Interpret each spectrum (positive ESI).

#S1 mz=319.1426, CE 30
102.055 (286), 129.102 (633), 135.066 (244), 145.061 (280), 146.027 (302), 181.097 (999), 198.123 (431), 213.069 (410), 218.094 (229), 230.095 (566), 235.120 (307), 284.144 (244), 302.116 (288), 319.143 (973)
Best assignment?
Precursor loses NH3 to 302.116. Candidate ion formulas, none certain: C12H23N4O4S+ (77% of fragment height). If right, neutral C12H22N4O4S, [M+H]+. Assuming C12H23N4O4S+: peaks explained: 302.116 C12H20N3O4S+, 235.120 C11H15N4O2+, 230.095 C9H16N3O2S+, 213.069 C9H13N2O2S+, 198.123 C9H16N3O2+, 181.097 C9H13N2O2+, 146.027 C5H8NO2S+, 145.061 C5H9N2O3+, 135.066 C6H7N4+, 129.102 C6H13N2O+, 102.055 C4H8NO2+. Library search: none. RT 770 s.

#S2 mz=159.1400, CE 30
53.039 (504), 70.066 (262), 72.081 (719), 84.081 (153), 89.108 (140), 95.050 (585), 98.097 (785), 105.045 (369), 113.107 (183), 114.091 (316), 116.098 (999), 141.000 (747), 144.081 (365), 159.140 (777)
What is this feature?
Ion formula probably C8H17N2O+. What was isolated is the M+2 isotope of that ion. RT 763 s.

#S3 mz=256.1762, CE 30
70.066 (52, C4H8N+), 72.081 (71, C4H10N+), 84.081 (95, C5H10N+), 129.102 (75, C6H13N2O+), 167.118 (66, C9H15N2O+ loss of C2H7N3O), 195.113 (53, C10H15N2O2+ loss of CH7N3), 197.128 (624, C10H17N2O2+ loss of CH5N3), 198.132 (59), 212.095 (138), 223.144 (71), 239.138 (95), 239.150 (149, C11H19N4O2+ loss of NH3), 254.161 (107), 256.176 (999, C11H22N5O2+ (precursor))
Which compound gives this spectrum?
Ion formula probably C11H22N5O2+. This spectrum alone may not be enough to confirm it. RT 776 s.
Structure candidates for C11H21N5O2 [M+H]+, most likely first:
NC(N)=NCCCCNC(=O)C1CCCN1C=O 24%
something else 76%

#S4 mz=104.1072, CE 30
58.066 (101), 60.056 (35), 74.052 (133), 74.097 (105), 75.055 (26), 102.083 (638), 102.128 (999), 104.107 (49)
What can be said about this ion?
Ion formula probably C5H14NO+. This ion alone may not settle the call. Much of the strong signal is not assigned to this ion. RT 763 s.

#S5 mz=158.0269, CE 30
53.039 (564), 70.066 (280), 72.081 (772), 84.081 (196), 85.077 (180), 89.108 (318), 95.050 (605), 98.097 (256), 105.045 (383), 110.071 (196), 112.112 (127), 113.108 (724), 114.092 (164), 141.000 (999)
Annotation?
[M+H]+ of C6H7NO2S; probably Benzenesulfonamide, NS(=O)(=O)c1ccccc1 or a near isomer. Much of the strong signal is not assigned to this ion. The spectrum may be mixed. RT 798 s.

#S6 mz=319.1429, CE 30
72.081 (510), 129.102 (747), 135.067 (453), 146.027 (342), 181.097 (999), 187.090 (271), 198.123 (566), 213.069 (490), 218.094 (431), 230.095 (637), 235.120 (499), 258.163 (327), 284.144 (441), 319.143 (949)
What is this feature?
Candidate ion formulas, none certain: C12H23N4O4S+ (64% of fragment height). If right, neutral C12H22N4O4S, [M+H]+. Assuming C12H23N4O4S+: main product ions: 230.095 C9H16N3O2S+, 213.069 C9H13N2O2S+, 198.123 C9H16N3O2+, 187.090 C8H15N2OS+, 181.097 C9H13N2O2+, 146.027 C5H8NO2S+, 135.067 C6H7N4+, 129.102 C6H13N2O+, 72.081 C4H10N+. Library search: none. RT 799 s.

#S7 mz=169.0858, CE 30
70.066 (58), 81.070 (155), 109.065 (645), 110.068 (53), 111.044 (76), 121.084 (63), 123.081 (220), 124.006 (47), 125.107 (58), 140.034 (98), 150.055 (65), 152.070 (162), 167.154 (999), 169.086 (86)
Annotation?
C9H13O3+; most likely C9H12O3 as [M+H]+. No structure assigned. RT 788 s.

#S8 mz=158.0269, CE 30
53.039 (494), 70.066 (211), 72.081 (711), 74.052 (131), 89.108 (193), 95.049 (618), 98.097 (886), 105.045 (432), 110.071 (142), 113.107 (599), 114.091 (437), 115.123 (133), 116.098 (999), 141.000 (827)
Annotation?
Ion formula C6H8NO2S+; adduct and structure open. Much of the strong signal is not assigned to this ion. RT 764 s.

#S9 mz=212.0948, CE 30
72.082 (15, C4H10N+), 90.092 (52, C4H12NO+), 123.011 (21, C3H7O3S+ loss of C4H11NO), 123.092 (13), 141.000 (40), 158.027 (21), 168.069 (14, C5H14NO3S+ loss of C2H4O), 195.113 (21), 212.095 (999, C7H18NO4S+ (precursor))
Which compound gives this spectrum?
Ion formula probably C7H18NO4S+. RT 801 s.
Structure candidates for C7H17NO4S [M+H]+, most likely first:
C[N+](C)(CCO)CCCS(=O)(=O)[O-] 39%
CCN(CCO)CCCS(=O)(=O)O (in silico) 3%
something else 58%

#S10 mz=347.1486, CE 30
74.079 (66), 167.081 (149, C8H11N2O2+), 199.053 (93, C8H11N2O2S+), 209.103 (302, C9H13N4O2+), 225.069 (52, C10H13N2O2S+), 226.129 (189, C9H16N5O2+), 227.084 (57, C10H15N2O2S+), 258.101 (158, C9H16N5O2S+ loss of C3H7NO2), 260.117 (147, C9H18N5O2S+ loss of C3H5NO2), 268.074 (99, C11H14N3O3S+ loss of CH9N3O), 286.132 (52), 302.128 (123, C11H20N5O3S+ loss of CH3NO), 330.122 (167, C12H20N5O4S+ loss of NH3), 347.149 (999, C12H23N6O4S+ (precursor))
What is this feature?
C12H23N6O4S+; most likely C12H22N6O4S as [M+H]+. No structure assigned. RT 782 s.

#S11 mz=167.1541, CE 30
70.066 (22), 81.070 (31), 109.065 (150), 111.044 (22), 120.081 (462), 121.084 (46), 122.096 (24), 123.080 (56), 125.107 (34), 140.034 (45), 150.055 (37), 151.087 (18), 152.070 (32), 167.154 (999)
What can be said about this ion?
Ion formula C10H19N2+; adduct and structure open. This ion alone may not settle the call. RT 793 s.

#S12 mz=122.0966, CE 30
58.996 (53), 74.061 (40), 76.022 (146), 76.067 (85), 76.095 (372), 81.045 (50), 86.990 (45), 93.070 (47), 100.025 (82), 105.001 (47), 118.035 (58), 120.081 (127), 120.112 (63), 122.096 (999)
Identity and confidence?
Ion formula probably C8H12N+. This ion alone may not settle the call. RT 788 s.

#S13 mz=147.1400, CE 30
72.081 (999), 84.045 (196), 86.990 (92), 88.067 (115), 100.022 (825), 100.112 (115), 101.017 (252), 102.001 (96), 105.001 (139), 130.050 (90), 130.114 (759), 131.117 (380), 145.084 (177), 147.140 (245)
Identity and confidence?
Ion formula C7H17N2O+; adduct and structure open. What was isolated is the M+2 isotope of that ion. RT 772 s.

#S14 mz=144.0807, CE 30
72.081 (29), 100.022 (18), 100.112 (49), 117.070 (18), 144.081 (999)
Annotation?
Ion formula C10H10N+; adduct and structure open. RT 797 s.

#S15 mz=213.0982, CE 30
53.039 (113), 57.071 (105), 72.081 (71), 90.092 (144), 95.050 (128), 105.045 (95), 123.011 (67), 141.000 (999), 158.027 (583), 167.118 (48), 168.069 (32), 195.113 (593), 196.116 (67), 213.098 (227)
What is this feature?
Ion formula probably C7H18NO4S+. What was isolated is the M+1 isotope of that ion. RT 766 s.

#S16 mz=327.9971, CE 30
117.996 (49, C3H4NO2S+), 129.978 (77), 131.994 (66), 144.011 (106, C5H6NO2S+), 160.006 (87, C5H6NO3S+), 175.983 (995, C5H6NO2S2+), 176.986 (53), 177.999 (139, C5H8NO2S2+), 188.001 (53, C6H6NO4S+), 189.009 (91), 190.017 (73, C6H8NO4S+), 203.978 (80, C6H6NO3S2+), 221.988 (999, C6H8NO4S2+), 222.992 (81)
Best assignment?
Ion formula probably C9H14NO6S3+. RT 776 s.

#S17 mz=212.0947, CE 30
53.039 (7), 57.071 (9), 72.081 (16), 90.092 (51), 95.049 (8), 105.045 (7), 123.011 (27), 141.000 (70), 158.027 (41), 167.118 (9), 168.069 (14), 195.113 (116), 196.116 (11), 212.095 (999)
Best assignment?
Ion formula probably C7H18NO4S+. RT 778 s.

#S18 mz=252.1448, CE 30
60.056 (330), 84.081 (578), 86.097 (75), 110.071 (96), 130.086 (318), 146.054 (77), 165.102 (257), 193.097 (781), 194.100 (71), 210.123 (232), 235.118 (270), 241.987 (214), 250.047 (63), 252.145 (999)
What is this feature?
Precursor loses NH3 to 235.118. Candidate ion formulas, none certain: C11H18N5O2+ (72% of fragment height). If right, neutral C11H17N5O2, [M+H]+. Assuming C11H18N5O2+: fragments: 235.118 C11H15N4O2+, 210.123 C10H16N3O2+, 193.097 C10H13N2O2+, 165.102 C9H13N2O+, 130.086 C6H12NO2+, 110.071 C5H8N3+, 86.097 C5H12N+, 84.081 C5H10N+. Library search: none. RT 779 s.

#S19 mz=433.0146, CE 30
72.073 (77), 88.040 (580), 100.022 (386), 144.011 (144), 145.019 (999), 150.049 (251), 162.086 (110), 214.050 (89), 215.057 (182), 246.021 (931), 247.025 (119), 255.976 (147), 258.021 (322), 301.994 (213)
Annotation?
Fragments with one fitting formula: 88.040 C3H6NO2+. No formula scored well. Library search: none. RT 783 s.

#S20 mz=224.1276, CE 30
58.066 (127, C3H8N+), 60.082 (71, C3H10N+), 72.081 (54, C4H10N+), 84.081 (124, C5H10N+), 93.070 (129, C7H9+), 120.012 (75), 121.065 (108, C8H9O+), 136.973 (81), 165.054 (480, C9H9O3+ loss of C3H9N), 165.102 (208), 179.118 (55), 207.113 (452), 209.128 (165), 224.128 (999, C12H18NO3+ (precursor))
Best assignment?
Ion formula probably C12H18NO3+. A better scan would help confirm this. RT 796 s.

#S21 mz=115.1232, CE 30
55.055 (204, C4H7+ loss of C2H8N2), 58.066 (79, C3H8N+ loss of C3H7N), 60.045 (45), 62.052 (115), 68.050 (43), 69.071 (35), 70.066 (455, C4H8N+ loss of C2H7N), 72.045 (131), 72.081 (999, C4H10N+ loss of C2H5N), 74.052 (461), 96.081 (159), 97.065 (34), 98.097 (98, C6H12N+ loss of NH3), 113.108 (123)
Annotation?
C6H15N2+; most likely C6H14N2 as [M+H]+. No structure assigned. The spectrum may be mixed. RT 792 s.

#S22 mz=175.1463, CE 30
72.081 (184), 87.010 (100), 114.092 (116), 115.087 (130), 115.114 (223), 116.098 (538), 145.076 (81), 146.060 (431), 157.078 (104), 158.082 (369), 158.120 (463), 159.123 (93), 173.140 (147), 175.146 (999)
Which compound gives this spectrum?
Precursor loses NH3 to 158.120. Fragments with one fitting formula: 72.081 C4H10N+. No formula scored well. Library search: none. RT 802 s.

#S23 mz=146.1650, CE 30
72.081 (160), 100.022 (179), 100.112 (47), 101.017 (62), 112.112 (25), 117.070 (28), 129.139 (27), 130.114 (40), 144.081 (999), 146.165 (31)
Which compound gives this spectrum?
[M+H]+ of C7H19N3; best candidate, uncertain: spermidine, NCCCCNCCCN. Much of the strong signal is not assigned to this ion. The spectrum may be mixed. RT 796 s.

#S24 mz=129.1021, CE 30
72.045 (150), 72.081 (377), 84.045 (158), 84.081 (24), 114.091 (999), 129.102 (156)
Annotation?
C6H13N2O+; most likely C6H12N2O as [M+H]+. No structure assigned. RT 762 s.

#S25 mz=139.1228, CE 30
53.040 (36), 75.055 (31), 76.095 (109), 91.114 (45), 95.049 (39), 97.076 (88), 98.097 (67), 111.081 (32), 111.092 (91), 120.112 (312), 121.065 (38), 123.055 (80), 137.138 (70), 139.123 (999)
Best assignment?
Ion formula probably C8H15N2+. RT 799 s.

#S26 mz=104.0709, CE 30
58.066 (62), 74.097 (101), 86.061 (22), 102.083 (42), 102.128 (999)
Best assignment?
Ion formula probably C4H10NO2+. Much of the strong signal is not assigned to this ion. RT 785 s.

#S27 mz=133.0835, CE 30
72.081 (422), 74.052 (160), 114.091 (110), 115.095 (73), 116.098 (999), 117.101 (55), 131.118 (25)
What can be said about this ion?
No formula scored well. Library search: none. The spectrum may be mixed. RT 760 s.

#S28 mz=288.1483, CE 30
70.066 (79, C4H8N+), 84.081 (157, C5H10N+), 130.050 (91), 181.097 (129, C9H13N2O2+), 199.983 (310), 212.095 (141), 214.994 (129), 222.999 (158), 228.116 (90, C10H18N3OS+ loss of CH4N2O), 229.100 (983, C10H17N2O2S+ loss of CH5N3), 230.104 (137), 269.004 (503), 271.122 (260, C11H19N4O2S+ loss of NH3), 288.148 (999, C11H22N5O2S+ (precursor))
Which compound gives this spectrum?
C11H22N5O2S+; most likely C11H21N5O2S as [M+H]+. No structure assigned. A better scan would help confirm this. RT 791 s.
Structure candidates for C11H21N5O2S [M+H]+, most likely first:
CSCCC1NC(=O)C(CCCNC(=N)N)NC1=O (in silico) 15%
something else 85%

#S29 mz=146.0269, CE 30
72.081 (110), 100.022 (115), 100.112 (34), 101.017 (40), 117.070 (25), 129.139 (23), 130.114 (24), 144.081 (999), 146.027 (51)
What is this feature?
Ion formula probably C5H8NO2S+. Much of the strong signal is not assigned to this ion. The spectrum may be mixed. RT 795 s.

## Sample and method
Source: Mus musculus gut microbiota
Acquired on: Thermo Q Exactive Orbitrap
This injection: time: 24 h; dose: 4 g/L; method: HILIC positive mode; treatment: 13C-inulin; material: culture medium of fecal microbiota; matrix: Media
Data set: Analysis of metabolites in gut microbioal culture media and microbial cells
